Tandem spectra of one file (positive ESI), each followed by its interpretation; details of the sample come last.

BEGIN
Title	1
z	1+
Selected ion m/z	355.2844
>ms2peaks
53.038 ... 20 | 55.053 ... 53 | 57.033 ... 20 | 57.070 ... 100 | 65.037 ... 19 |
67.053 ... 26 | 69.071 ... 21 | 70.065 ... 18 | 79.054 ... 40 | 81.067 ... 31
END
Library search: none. Tentative formulas, best first: C22H35N4+ (59% of fragment height). Fragments with one fitting formula: 79.054 C6H7+, 70.065 C4H8N+, 57.070 C4H9+, 57.033 C3H5O+, 55.053 C4H7+. Often a marker: 70.065 (proline immonium); isomers are possible. RT 2.4 min.

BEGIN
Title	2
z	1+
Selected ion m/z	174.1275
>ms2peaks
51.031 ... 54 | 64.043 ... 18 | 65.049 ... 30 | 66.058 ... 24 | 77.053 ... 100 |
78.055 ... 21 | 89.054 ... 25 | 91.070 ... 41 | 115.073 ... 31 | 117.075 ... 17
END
The ion is C12H16N+. A better scan would help confirm this. Much of the strong signal is not assigned to this ion. RT 2.5 min.

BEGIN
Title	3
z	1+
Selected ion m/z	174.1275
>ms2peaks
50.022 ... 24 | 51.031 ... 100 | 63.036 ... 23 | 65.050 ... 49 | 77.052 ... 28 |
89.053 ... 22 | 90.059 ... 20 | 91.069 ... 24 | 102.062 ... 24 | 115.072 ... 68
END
The ion is C12H16N+. A better scan would help confirm this. Much of the strong signal is not assigned to this ion. RT 2.5 min.

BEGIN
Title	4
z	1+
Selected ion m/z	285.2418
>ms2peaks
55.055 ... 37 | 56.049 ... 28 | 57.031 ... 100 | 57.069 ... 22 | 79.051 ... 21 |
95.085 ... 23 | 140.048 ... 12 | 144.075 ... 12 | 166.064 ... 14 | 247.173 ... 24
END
The ion is C17H33O3+. A better scan would help confirm this. Much of the strong signal is not assigned to this ion. RT 2.5 min.

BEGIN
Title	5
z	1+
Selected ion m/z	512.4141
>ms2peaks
55.053 ... 12 C4H7+ | 57.033 ... 11 C3H5O+ | 57.069 ... 100 C4H9+ | 71.086 ... 21 C5H11+ | 85.102 ... 10 C6H13+ |
89.059 ... 37 C4H9O2+ | 173.064 ... 8 | 195.089 ... 8 | 329.089 ... 10 | 356.219 ... 8
END
Likely Dodecylheptaglycol, CCCCCCCCCCCCOCCOCCOCCOCCOCCOCCOCCO or a close isomer (C26H54O8, [M+NH4]+). RT 2.6 min.
Ranked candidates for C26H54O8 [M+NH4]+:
Dodecylheptaglycol, CCCCCCCCCCCCOCCOCCOCCOCCOCCOCCOCCO: 0.71
something else: 0.29

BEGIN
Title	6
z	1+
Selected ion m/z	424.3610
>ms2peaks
55.053 ... 56 C4H7+ | 57.070 ... 100 C4H9+ | 58.064 ... 18 | 71.086 ... 43 C5H11+ | 79.052 ... 36 |
89.060 ... 40 | 105.069 ... 21 C8H9+ | 113.056 ... 16 | 132.069 ... 17 | 134.105 ... 17
END
Tentatively Laureth-5, CCCCCCCCCCCCOCCOCCOCCOCCOCCO or a related isomer (C22H46O6, [M+NH4]+). RT 2.6 min.
Ranked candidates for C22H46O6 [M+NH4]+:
Laureth-5, CCCCCCCCCCCCOCCOCCOCCOCCOCCO: 0.43
something else: 0.57

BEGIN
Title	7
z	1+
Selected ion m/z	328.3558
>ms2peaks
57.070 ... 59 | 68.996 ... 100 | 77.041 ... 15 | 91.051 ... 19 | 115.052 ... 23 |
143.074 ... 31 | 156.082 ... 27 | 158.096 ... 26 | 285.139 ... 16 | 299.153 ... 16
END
Best ion formula, uncertain: C21H46NO+. This spectrum alone may not be enough to confirm it. RT 2.6 min.

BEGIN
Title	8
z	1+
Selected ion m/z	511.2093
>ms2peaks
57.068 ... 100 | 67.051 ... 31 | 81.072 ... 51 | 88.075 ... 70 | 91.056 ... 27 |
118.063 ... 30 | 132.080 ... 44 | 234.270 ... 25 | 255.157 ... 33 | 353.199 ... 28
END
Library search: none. No formula scored well. Fragments with one fitting formula: 88.075 C4H10NO+, 57.068 C4H9+. RT 2.7 min.

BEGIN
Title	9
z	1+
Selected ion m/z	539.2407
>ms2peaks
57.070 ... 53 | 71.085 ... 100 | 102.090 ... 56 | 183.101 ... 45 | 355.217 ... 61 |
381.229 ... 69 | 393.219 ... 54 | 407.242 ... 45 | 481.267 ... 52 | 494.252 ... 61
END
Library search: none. No formula scored well. Fragments with one fitting formula: 71.085 C5H11+, 57.070 C4H9+. RT 2.7 min.

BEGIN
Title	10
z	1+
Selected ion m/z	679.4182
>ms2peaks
121.103 ... 30 | 130.064 ... 34 | 134.093 ... 23 | 163.110 ... 28 | 174.124 ... 47 |
214.156 ... 23 | 219.175 ... 100 C15H23O+ | 220.179 ... 19 | 229.172 ... 17 | 255.119 ... 17
END
[M+Na]+ of C39H60O8; best candidate, uncertain: CC(C)(C)c1cc(CCC(=O)OCC(CO)(CO)COC(=O)CCc2cc(C(C)(C)C)c(O)c(C(C)(C)C)c2)cc(C(C)(C)C)c1O. Likely class: Benzene and substituted derivatives. This ion alone may not settle the call. RT 2.8 min.

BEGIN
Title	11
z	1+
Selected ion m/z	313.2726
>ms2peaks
55.055 ... 21 C4H7+ | 57.033 ... 100 C3H5O+ | 57.070 ... 59 C4H9+ | 59.046 ... 17 | 65.040 ... 11 |
77.041 ... 15 | 102.089 ... 22 | 154.071 ... 9 | 194.103 ... 14 | 211.079 ... 12
END
Likely formula C19H36O3 ([M+H]+, ion C19H37O3+). A better scan would help confirm this. RT 2.8 min.

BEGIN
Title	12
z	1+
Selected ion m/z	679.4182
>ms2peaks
71.050 ... 12 C4H7O+ | 106.071 ... 14 | 116.106 ... 14 | 121.069 ... 16 | 181.157 ... 19 |
208.084 ... 13 | 214.803 ... 17 | 219.172 ... 100 | 220.174 ... 43 | 377.259 ... 20
END
[M+Na]+ of C39H60O8; best candidate, uncertain: CC(C)(C)c1cc(CCC(=O)OCC(CO)(CO)COC(=O)CCc2cc(C(C)(C)C)c(O)c(C(C)(C)C)c2)cc(C(C)(C)C)c1O. Likely class: Benzene and substituted derivatives. This ion alone may not settle the call. RT 2.8 min.

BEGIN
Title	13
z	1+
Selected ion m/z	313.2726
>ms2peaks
55.053 ... 100 C4H7+ | 57.033 ... 31 C3H5O+ | 57.069 ... 32 C4H9+ | 70.069 ... 21 | 77.035 ... 18 |
81.069 ... 18 C6H9+ | 95.083 ... 26 | 115.056 ... 20 | 129.073 ... 20 | 132.080 ... 19
END
Likely formula C19H36O3 ([M+H]+, ion C19H37O3+). RT 2.8 min.

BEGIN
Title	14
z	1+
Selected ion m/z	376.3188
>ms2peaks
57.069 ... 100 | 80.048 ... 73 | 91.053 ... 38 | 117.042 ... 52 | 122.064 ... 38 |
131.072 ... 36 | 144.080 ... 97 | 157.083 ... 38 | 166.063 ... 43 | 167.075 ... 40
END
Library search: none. Tentative formulas, best first: C24H42NO2+ (41% of fragment height). Fragments with one fitting formula: 57.069 C4H9+. RT 2.8 min.

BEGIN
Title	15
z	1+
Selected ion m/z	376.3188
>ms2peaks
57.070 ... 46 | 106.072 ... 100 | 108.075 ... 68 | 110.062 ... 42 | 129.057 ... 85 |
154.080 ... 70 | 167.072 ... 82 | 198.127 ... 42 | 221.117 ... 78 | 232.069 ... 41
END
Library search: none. No formula scored well. Fragments with one fitting formula: 57.070 C4H9+. RT 2.8 min.

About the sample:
Organism or sample type: Antarctic bacteria
Mass spectrometer: Agilent QTOF
Sample metadata: medium: M2; treatment: lipopolysaccharide (LPS)
Data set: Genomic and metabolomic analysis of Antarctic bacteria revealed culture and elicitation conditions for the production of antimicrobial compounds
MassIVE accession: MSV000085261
